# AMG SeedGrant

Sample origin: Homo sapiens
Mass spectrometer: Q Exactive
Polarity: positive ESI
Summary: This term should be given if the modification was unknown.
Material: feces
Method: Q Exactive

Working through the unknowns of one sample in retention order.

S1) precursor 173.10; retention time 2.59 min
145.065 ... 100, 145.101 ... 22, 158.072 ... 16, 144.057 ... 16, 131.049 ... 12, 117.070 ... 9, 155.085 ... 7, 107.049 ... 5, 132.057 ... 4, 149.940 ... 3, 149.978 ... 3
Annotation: Tentative composition C8H14NO3+. The selected precursor is its M+1 isotope peak.

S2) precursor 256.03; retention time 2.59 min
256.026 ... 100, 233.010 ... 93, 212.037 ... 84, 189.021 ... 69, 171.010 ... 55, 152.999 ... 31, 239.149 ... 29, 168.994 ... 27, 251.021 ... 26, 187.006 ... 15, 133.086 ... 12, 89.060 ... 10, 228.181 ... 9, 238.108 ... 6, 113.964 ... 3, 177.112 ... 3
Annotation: Not annotated.

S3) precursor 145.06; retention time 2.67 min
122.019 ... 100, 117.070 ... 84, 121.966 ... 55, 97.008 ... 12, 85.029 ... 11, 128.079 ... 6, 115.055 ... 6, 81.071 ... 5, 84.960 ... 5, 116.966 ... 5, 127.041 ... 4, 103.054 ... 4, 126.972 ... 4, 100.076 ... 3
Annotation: By mass alone: 85.029 C4H5O2+.

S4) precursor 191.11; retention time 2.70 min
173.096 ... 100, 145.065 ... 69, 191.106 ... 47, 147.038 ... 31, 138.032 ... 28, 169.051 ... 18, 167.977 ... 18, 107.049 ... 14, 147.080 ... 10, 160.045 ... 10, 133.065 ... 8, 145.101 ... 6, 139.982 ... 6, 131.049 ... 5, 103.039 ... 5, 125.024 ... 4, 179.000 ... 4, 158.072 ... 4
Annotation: Not annotated.

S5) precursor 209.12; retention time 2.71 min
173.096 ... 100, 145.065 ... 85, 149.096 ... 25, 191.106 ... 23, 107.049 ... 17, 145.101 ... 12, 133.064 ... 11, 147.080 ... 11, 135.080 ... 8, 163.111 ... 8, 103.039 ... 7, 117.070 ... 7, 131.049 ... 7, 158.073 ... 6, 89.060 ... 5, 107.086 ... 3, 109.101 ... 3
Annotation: By mass alone: 89.060 C4H9O2+.

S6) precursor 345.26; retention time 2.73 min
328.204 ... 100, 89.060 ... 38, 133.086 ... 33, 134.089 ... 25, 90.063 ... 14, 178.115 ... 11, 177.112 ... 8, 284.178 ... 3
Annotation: By mass alone: 89.060 C4H9O2+. Commonly read as 89.060 (polyethylene glycol unit), though other structures fit.

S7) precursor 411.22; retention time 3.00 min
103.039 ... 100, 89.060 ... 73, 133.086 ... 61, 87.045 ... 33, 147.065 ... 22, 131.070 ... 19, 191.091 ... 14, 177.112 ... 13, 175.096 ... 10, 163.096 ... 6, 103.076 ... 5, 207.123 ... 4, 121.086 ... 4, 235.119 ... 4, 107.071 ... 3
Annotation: By mass alone: 131.070 C6H11O3+, 103.076 C5H11O2+, 103.039 C4H7O3+, 89.060 C4H9O2+, 87.045 C4H7O2+. Commonly read as 89.060 (polyethylene glycol unit), though other structures fit.

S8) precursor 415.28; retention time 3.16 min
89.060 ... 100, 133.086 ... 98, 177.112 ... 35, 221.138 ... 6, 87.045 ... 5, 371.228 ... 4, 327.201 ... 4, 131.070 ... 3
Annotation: By mass alone: 89.060 C4H9O2+, 87.045 C4H7O2+. Commonly read as 89.060 (polyethylene glycol unit), though other structures fit.

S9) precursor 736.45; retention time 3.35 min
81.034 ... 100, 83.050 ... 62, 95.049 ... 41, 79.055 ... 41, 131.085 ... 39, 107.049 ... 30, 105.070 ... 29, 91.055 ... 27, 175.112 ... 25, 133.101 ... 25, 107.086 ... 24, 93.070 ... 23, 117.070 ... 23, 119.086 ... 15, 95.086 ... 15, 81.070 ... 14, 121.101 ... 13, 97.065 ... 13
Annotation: By mass alone: 131.085 C10H11+, 121.101 C9H13+, 119.086 C9H11+, 117.070 C9H9+, 107.086 C8H11+, 107.049 C7H7O+, 105.070 C8H9+, 97.065 C6H9O+, 95.086 C7H11+, 95.049 C6H7O+, 93.070 C7H9+, 91.055 C7H7+, 83.050 C5H7O+, 81.070 C6H9+, 81.034 C5H5O+, 79.055 C6H7+. Commonly read as 91.055 (benzyl or tropylium), though other structures fit.

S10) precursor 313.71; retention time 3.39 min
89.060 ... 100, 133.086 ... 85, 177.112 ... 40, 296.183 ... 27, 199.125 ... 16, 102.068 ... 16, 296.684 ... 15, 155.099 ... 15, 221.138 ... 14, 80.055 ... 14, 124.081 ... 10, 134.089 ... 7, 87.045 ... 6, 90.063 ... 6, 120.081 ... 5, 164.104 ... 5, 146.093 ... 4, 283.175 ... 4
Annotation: By mass alone: 89.060 C4H9O2+, 87.045 C4H7O2+. Commonly read as 89.060 (polyethylene glycol unit), though other structures fit.

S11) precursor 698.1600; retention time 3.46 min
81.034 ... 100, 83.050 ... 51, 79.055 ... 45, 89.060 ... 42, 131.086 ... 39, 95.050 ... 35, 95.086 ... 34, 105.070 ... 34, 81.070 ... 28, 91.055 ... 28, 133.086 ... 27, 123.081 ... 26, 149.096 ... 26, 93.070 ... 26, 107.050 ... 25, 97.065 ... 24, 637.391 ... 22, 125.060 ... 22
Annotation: By mass alone: 131.086 C10H11+, 125.060 C7H9O2+, 123.081 C8H11O+, 107.050 C7H7O+, 105.070 C8H9+, 97.065 C6H9O+, 95.086 C7H11+, 95.050 C6H7O+, 93.070 C7H9+, 91.055 C7H7+, 89.060 C4H9O2+, 83.050 C5H7O+, 81.070 C6H9+, 81.034 C5H5O+, 79.055 C6H7+. Commonly read as 91.055 (benzyl or tropylium), 89.060 (polyethylene glycol unit), though other structures fit.

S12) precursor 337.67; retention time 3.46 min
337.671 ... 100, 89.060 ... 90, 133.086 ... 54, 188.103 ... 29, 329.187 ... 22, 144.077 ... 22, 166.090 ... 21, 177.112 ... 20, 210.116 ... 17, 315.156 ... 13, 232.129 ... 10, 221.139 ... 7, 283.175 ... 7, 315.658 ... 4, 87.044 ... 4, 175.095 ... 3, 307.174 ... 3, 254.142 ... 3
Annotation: By mass alone: 89.060 C4H9O2+. Commonly read as 89.060 (polyethylene glycol unit), though other structures fit.

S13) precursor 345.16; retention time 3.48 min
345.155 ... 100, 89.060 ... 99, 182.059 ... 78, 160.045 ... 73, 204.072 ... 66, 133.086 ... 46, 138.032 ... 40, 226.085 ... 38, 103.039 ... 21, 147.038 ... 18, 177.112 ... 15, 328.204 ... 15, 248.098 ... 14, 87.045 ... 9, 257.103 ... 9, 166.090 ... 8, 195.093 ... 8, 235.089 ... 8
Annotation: By mass alone: 103.039 C4H7O3+, 89.060 C4H9O2+, 87.045 C4H7O2+. Commonly read as 89.060 (polyethylene glycol unit), though other structures fit.

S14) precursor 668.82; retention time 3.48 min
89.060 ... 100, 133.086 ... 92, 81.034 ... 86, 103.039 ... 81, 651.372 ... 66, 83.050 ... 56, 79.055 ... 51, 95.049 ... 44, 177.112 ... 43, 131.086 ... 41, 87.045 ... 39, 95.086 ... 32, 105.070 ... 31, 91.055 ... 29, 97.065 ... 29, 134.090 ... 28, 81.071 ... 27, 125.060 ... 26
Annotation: By mass alone: 131.086 C10H11+, 125.060 C7H9O2+, 105.070 C8H9+, 103.039 C4H7O3+, 97.065 C6H9O+, 95.086 C7H11+, 95.049 C6H7O+, 91.055 C7H7+, 89.060 C4H9O2+, 87.045 C4H7O2+, 83.050 C5H7O+, 81.071 C6H9+, 81.034 C5H5O+, 79.055 C6H7+. Commonly read as 91.055 (benzyl or tropylium), 89.060 (polyethylene glycol unit), though other structures fit.

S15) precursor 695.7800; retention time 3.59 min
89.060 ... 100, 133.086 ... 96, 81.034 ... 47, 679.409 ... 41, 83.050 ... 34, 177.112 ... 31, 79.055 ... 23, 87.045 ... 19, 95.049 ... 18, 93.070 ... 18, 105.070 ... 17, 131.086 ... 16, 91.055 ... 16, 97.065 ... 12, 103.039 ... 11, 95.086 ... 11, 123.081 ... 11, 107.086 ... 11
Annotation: By mass alone: 131.086 C10H11+, 123.081 C8H11O+, 107.086 C8H11+, 105.070 C8H9+, 103.039 C4H7O3+, 97.065 C6H9O+, 95.086 C7H11+, 95.049 C6H7O+, 93.070 C7H9+, 91.055 C7H7+, 89.060 C4H9O2+, 87.045 C4H7O2+, 83.050 C5H7O+, 81.034 C5H5O+, 79.055 C6H7+. Commonly read as 91.055 (benzyl or tropylium), 89.060 (polyethylene glycol unit), though other structures fit.
